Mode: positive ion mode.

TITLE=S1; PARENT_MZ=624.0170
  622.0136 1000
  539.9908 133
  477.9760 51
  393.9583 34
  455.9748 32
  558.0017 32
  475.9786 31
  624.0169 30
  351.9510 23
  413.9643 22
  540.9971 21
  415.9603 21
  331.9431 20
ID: Likely inorganic or metal-containing ion. (p = 0.80). Eluted at 763 s.

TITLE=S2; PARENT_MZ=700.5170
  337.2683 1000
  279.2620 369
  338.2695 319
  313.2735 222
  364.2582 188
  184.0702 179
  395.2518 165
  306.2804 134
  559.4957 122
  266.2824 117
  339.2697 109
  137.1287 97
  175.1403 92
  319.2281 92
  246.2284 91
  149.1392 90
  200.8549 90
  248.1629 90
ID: Tentative composition C35H74NO12+. The call may need more than this one scan. Some main peaks are unassigned, so the spectrum may be mixed. Eluted at 805 s.

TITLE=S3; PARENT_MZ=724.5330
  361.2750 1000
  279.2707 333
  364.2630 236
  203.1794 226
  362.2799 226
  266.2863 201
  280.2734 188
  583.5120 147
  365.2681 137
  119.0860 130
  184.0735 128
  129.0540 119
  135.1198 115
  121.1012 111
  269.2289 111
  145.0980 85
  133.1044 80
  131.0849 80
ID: Neutral losses: C2H8NO4P to 583.5120. Low-mass fragments fit 131.0849 C10H11+, 121.1012 C9H13+, 119.0860 C9H11+. Eluted at 807 s.

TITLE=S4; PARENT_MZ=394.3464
  394.3461 1000 <C28H44N+ precursor>
  134.0957 155 <C9H12N+>
  323.2581 35
  322.2531 22 <C23H32N+>
  135.0986 19
  324.2614 9
  106.0643 6
ID: [M+H]+ of C28H43N; best candidate, uncertain: DODPA, CC(C)(C)CC(C)(C)c1ccc(Nc2ccc(C(C)(C)CC(C)(C)C)cc2)cc1. Class: Benzene and substituted derivatives. (p = 0.57). Eluted at 806 s.
Candidates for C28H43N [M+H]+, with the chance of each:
DODPA, CC(C)(C)CC(C)(C)c1ccc(Nc2ccc(C(C)(C)CC(C)(C)C)cc2)cc1 57%
CCCCCC(C)(C)c1ccc(Nc2ccc(C(C)(C)CCCCC)cc2)cc1 12%
CCC(C)(C)C(C)(C)c1ccc(Nc2ccc(C(C)(C)C(C)(C)CC)cc2)cc1 4%
not listed 27%

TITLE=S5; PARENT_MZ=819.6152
  819.6153 1000 <C44H88N2O9P+ precursor>
  184.0722 407 <C5H15NO4P+>
  633.5754 55
  117.0883 49
  506.3607 46 <C26H53NO6P+>
  185.0750 44
  385.2690 40
  757.5090 33
  504.3242 32 <C22H51NO9P+>
  631.5599 32
  58.9035 31
  207.9962 30
  635.7009 30
  729.2041 29
  502.3283 29 <C26H49NO6P+>
  109.1032 29
  153.1031 29
  443.2553 28
ID: A weak lead: PC 36:2;O, C44H84NO9P, [M+NH4]+. A better scan would help confirm this. (p = 0.69). Eluted at 766 s.

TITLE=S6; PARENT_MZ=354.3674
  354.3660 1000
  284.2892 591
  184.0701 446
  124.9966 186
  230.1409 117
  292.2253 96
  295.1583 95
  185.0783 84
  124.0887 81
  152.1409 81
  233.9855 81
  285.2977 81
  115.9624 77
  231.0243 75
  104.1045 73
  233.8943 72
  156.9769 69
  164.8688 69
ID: Not annotated. Eluted at 777 s.

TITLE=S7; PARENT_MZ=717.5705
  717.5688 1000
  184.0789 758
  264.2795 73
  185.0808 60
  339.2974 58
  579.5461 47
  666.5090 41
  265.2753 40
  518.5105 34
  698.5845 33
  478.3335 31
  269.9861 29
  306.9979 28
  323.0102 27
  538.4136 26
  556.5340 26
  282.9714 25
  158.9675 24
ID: Tentative composition C40H78NO9+. What was isolated is the M+1 isotope of that ion. Eluted at 760 s.

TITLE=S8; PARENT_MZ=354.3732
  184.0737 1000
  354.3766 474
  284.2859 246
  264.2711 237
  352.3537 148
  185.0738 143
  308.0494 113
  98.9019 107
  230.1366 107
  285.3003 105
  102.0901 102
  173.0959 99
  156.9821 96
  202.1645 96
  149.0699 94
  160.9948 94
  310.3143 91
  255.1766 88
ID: Candidate ion formulas, none certain: C23H48NO+ 0.35. Eluted at 779 s.

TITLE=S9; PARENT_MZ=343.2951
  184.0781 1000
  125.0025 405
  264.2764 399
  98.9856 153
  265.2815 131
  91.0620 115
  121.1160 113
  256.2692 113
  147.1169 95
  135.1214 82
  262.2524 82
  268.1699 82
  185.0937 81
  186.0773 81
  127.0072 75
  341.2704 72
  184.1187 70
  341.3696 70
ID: Tentative composition C22H40NaO+. This ion alone may not settle the call. Some main peaks are unassigned, so the spectrum may be mixed. Eluted at 759 s.

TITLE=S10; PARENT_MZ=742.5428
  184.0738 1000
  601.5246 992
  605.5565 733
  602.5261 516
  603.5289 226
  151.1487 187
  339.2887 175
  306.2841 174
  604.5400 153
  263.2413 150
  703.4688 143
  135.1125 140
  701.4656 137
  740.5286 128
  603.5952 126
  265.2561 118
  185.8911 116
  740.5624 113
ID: Tentative composition C41H77NO8P+. A better scan would help confirm this. Eluted at 808 s.

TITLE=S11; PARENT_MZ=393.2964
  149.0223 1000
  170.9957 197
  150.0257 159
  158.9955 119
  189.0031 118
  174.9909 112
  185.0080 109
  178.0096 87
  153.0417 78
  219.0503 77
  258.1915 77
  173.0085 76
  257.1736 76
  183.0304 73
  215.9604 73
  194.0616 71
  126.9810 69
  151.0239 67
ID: Tentative composition C22H42NaO4+. A better scan would help confirm this. Eluted at 767 s.

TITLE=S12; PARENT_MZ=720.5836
  184.0716 1000 <C5H15NO4P+>
  576.5017 125
  359.2534 107
  185.0729 101
  720.5886 69 <C40H83NO7P+ precursor>
  264.2612 63
  579.5307 52 <C37H71O4+>
  718.5660 46
  184.8675 35
  360.2502 33
  133.0905 30
  575.5001 30
  97.1021 28
  159.1118 28
  306.2899 27
  441.2912 26
  144.0891 26
  239.2348 26
ID: Likely the lipid PC O-32:0 (C40H82NO7P, [M+H]+). (p = 0.74). Eluted at 792 s.

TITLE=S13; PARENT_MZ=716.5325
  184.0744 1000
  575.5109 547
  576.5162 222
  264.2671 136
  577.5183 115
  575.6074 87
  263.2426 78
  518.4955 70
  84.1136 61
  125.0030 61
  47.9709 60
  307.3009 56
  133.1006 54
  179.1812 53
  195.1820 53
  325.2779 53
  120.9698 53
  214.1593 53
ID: Neutral losses: C2H8NO4P to 575.5109. Low-mass fragments fit 133.1006 C10H13+. Eluted at 795 s.

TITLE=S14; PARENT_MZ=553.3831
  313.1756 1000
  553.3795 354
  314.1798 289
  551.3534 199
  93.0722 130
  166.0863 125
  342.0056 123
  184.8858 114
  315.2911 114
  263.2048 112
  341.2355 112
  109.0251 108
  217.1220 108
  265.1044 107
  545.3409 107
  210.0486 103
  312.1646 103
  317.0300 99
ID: Tentative composition C30H58NaO5S+. A better scan would help confirm this. Some main peaks are unassigned, so the spectrum may be mixed. Eluted at 804 s.

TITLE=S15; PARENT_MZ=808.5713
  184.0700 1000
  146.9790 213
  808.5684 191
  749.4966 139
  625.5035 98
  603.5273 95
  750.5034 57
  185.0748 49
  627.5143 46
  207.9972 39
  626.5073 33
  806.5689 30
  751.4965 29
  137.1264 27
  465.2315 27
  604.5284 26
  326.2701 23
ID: Tentative composition C42H83NO11P+. A better scan would help confirm this. Eluted at 788 s.

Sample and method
Species: Homo sapiens
Instrument: maXis
Preparation in this study: 2013 protocol into aqueous and organic fractions; UPLC-QTOF MS on a maXis instrument.
Method: aqueous extract, maXis
Material: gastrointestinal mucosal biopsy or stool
Data set: Human dataset
